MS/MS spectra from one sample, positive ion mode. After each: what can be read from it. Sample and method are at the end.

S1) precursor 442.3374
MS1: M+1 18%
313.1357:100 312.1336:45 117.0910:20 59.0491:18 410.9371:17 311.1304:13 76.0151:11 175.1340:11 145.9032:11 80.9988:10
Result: Ion formula probably C21H48NO8+. Some main peaks are unassigned, so the spectrum may be mixed. Retention time: 2.0 min. Energy setting: 23.

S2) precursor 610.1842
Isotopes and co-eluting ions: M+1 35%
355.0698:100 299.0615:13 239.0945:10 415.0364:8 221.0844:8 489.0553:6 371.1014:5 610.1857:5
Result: Reads as siloxane background ion. Confidence 0.95. Retention time: 2.0 min. Energy setting: 23.

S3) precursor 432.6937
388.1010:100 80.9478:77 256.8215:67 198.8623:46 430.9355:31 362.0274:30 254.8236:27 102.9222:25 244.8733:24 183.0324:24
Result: Reads as inorganic or metal-containing ion. Confidence 0.65. The spectrum may be mixed. Retention time: 1.9 min. Energy setting: 23.

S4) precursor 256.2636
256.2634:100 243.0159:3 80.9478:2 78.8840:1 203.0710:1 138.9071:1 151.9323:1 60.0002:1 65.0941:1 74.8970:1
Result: Ion formula probably C16H34NO+. A better scan would help confirm this. Retention time: 2.0 min. Energy setting: 23.

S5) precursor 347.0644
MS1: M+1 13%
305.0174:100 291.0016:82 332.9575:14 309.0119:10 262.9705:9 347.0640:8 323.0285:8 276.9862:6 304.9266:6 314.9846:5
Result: Losses from the precursor: C3H6 to 305.0174, C4H8 to 291.0016. Tentative formulas, best first: C12H16N2O8P+, score 0.10. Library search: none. Retention time: 1.9 min. Energy setting: 23.

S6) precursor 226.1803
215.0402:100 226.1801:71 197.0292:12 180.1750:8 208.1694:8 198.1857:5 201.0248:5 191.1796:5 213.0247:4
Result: Ion formula probably C13H24NO2+. A better scan would help confirm this. Retention time: 1.9 min. Energy setting: 23.

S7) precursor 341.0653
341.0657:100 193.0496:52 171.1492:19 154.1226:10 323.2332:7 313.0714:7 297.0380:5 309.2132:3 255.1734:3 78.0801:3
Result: Losses from the precursor: CO to 313.0714. Ion formula C18H13O7+; adduct and structure open. A better scan would help confirm this. Confidence 0.96. Retention time: 1.9 min. Energy setting: 23.
Ranked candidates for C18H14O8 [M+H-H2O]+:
- 31% O=C(O)c1ccccc1C(=O)OCCOC(=O)c1ccccc1C(=O)O
- 69% something else

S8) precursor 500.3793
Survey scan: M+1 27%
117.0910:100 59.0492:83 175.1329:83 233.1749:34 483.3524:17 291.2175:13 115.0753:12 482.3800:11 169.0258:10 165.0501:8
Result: Losses from the precursor: NH3 to 483.3524. Tentatively PPG (8), CC(O)COC(C)COC(C)COC(C)COC(C)COC(C)COC(C)COC(C)CO (C24H50O9, [M+NH4]+). Class: Organooxygen compounds. Confidence 0.69. Retention time: 2.0 min. Energy setting: 23.
Ranked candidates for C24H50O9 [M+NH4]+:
- 69% PPG (8), CC(O)COC(C)COC(C)COC(C)COC(C)COC(C)COC(C)COC(C)CO
- 6% CC(O)COC(C)COC(C)COC(C)COCC(C)OCC(C)OCC(C)OCC(C)O
- 25% something else

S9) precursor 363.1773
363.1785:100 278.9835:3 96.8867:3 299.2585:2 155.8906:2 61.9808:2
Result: Ion formula probably C18H28NaO6+. This ion alone may not settle the call. Retention time: 1.9 min. Energy setting: 23.

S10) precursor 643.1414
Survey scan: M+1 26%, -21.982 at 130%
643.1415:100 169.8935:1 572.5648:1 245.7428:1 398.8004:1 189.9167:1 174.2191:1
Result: Reads as inorganic or metal-containing ion. Confidence 0.65. Retention time: 2.0 min. Energy setting: 23.

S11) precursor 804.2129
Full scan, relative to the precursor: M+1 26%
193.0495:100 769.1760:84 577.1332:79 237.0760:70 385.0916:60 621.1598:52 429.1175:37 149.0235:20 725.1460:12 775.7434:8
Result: Losses from the precursor: H2O + NH3 to 769.1760. Ion C40H38NO17+, likely [M+NH4]+ of C40H34O17; structure open. Confidence 0.83. Retention time: 1.9 min. Energy setting: 23.
Ranked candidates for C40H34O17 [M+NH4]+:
- 45% O=C(O)c1ccc(C(=O)OCCOC(=O)c2ccc(C(=O)OCCOC(=O)c3ccc(C(=O)OCCOC(=O)c4ccc(C(=O)OCCO)cc4)cc3)cc2)cc1
- 55% something else

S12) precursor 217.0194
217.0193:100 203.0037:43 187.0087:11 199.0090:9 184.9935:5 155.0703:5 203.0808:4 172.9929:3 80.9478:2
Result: Losses from the precursor: H2O to 199.0090, CH2O to 187.0087, CH4O to 184.9935. Tentative formulas, best first: C8H10ClN2OS+, score 0.73; C7H10N2O2PS+, score 0.27. The first would be C8H9ClN2OS as [M+H]+. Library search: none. Retention time: 1.9 min. Energy setting: 23.

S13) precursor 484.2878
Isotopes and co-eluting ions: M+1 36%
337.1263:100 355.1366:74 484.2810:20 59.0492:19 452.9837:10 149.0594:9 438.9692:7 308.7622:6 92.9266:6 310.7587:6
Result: No confident formula. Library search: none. Retention time: 2.0 min. Energy setting: 23.

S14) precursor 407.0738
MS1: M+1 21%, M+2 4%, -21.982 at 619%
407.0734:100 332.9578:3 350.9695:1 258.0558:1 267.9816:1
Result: Ion formula probably C20H16NaO8+. This ion alone may not settle the call. Retention time: 2.0 min. Energy setting: 23.

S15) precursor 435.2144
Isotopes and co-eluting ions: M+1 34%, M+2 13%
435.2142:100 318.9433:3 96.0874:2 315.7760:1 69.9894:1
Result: Ion formula probably C22H36KO6+. This ion alone may not settle the call. Retention time: 2.0 min. Energy setting: 23.

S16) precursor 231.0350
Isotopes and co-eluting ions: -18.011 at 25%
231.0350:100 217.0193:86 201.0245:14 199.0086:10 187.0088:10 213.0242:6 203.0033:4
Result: Reads as metal adduct ion. Confidence 0.51. Retention time: 1.9 min. Energy setting: 23.

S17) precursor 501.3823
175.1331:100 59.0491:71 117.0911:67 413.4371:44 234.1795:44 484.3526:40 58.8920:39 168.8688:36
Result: [M+NH4]+ of C24H50O9, probably PPG (8), CC(O)COC(C)COC(C)COC(C)COC(C)COC(C)COC(C)COC(C)CO. Class: Organooxygen compounds. What was isolated is the M+1 isotope of that ion. Confidence 0.84. Retention time: 2.0 min. Energy setting: 23.

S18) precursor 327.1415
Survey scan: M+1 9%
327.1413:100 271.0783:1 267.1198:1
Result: Losses from the precursor: C4H8 to 271.0783, C2H4O2 to 267.1198. Ion formula probably C14H24NaO7+. Confidence 0.84. Retention time: 1.9 min. Energy setting: 23.

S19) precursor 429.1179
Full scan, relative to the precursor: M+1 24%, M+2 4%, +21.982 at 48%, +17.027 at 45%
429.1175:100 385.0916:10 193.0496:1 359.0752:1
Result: Ion formula probably C22H21O9+. Confidence 0.77. Retention time: 2.0 min. Energy setting: 23.

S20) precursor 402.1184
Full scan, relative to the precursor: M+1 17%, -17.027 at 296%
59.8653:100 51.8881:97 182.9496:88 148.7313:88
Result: Ion formula probably C20H20NO8+. This ion alone may not settle the call. Some main peaks are unassigned, so the spectrum may be mixed. Retention time: 2.0 min. Energy setting: 23.

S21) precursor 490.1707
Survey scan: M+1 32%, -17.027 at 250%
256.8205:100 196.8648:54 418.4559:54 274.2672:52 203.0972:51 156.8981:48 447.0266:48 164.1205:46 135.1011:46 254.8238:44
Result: Ion formula probably C24H28NO10+. This ion alone may not settle the call. Retention time: 2.0 min. Energy setting: 23.

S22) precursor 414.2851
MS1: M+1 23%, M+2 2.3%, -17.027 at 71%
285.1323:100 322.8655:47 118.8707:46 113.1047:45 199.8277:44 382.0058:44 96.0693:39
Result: Ion formula probably C22H40NO6+. This ion alone may not settle the call. Retention time: 2.0 min. Energy setting: 23.

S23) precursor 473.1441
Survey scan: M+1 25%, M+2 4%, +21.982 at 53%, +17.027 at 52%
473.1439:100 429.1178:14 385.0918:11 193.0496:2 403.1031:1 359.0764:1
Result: [M+H]+ of C24H24O10; a weak lead is O=C1OCCOCCOC(=O)c2cccc(c2)C(=O)OCCOCCOC(=O)c2cccc1c2 or something close to it. Confidence 0.52. Retention time: 1.9 min. Energy setting: 23.
Ranked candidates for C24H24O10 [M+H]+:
- 30% O=C1OCCOCCOC(=O)c2ccc(cc2)C(=O)OCCOCCOC(=O)c2ccc1cc2
- 26% O=C1OCCOCCOC(=O)c2cccc(c2)C(=O)OCCOCCOC(=O)c2cccc1c2
- 5% O=C1OCCOCCOC(=O)c2ccccc2C(=O)OCCOCCOC(=O)c2ccccc21
- 39% something else

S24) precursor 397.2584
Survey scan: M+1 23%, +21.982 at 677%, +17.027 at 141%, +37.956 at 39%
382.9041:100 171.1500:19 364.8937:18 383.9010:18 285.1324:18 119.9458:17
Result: Ion formula probably C22H37O6+. This ion alone may not settle the call. Retention time: 2.0 min. Energy setting: 23.

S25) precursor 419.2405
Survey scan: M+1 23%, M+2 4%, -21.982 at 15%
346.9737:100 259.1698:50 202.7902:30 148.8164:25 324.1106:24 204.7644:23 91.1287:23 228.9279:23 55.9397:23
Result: Ion formula probably C22H36NaO6+. This ion alone may not settle the call. Some main peaks are unassigned, so the spectrum may be mixed. Retention time: 2.0 min. Energy setting: 23.

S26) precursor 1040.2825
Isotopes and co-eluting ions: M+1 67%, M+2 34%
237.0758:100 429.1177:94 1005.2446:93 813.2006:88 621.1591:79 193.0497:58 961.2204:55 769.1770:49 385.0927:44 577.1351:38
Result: Losses from the precursor: H2O + NH3 to 1005.2446. Ion C52H50NO22+, likely [M+NH4]+ of C52H46O22; structure open. Confidence 0.74. Retention time: 1.9 min. Energy setting: 23.

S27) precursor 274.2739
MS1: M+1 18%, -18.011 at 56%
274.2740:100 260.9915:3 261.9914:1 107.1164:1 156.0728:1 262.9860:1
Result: Ion formula probably C16H36NO2+. Retention time: 1.9 min. Energy setting: 23.

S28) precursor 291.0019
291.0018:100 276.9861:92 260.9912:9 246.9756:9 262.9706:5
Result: Reads as inorganic or metal-containing ion. Confidence 0.80. Retention time: 1.9 min. Energy setting: 23.

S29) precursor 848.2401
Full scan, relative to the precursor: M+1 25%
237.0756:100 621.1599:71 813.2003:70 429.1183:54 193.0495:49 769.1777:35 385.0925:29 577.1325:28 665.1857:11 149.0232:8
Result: Ion C42H42NO18+, likely [M+NH4]+ of C42H38O18; structure open. Confidence 0.82. Retention time: 1.9 min. Energy setting: 23.
Ranked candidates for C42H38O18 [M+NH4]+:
- 48% O=C(OCCO)c1ccc(C(=O)OCCOC(=O)c2ccc(C(=O)OCCOC(=O)c3ccc(C(=O)OCCOC(=O)c4ccc(C(=O)OCCO)cc4)cc3)cc2)cc1
- 52% something else

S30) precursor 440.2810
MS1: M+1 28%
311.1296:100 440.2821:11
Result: No confident formula. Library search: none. Retention time: 2.0 min. Energy setting: 23.

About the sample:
Species: Homo sapiens
Instrument: Thermo Orbitrap Exploris 240
Sample: treatment: HCMV infection (TB40/E-GFP); material: cultured fibroblast cells; strain: HFF-hTERT fibroblasts; time: 24 hours post infection; sample source: Primary human fibroblast cells (HFF)
Project: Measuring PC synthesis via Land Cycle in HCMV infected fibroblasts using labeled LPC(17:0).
